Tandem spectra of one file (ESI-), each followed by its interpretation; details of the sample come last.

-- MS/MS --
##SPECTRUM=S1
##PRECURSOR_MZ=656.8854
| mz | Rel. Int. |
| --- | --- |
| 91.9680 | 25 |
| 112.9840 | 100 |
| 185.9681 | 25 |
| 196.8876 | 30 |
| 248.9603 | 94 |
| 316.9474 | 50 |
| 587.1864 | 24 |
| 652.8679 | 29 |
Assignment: Reads as salt cluster ion (C10O10F15Na4-). Elutes at 952 s. Energy setting: 25.

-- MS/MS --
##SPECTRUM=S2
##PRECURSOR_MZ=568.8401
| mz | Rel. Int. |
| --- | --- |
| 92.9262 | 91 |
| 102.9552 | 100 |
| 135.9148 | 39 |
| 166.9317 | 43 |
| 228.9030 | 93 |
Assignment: Reads as inorganic or metal-containing ion. Elutes at 952 s. Energy setting: 25.

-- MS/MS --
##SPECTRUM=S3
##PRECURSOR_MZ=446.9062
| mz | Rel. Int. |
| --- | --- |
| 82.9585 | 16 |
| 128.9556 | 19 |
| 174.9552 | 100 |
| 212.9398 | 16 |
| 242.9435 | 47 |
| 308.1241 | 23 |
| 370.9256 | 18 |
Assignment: Reads as inorganic or metal-containing ion. Elutes at 953 s. Energy setting: 25.

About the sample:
Species: Homo sapiens
Instrument: Thermo Q Exactive Orbitrap
This injection: blank or medium control
Sample: material: renal cancer cells; extract: methanol-chloroform lipid extraction; strain: RCC4; method: negative ion mode; medium: DMEM with 10% fetal bovine serum; genotype: control shRNA (shNC)
Data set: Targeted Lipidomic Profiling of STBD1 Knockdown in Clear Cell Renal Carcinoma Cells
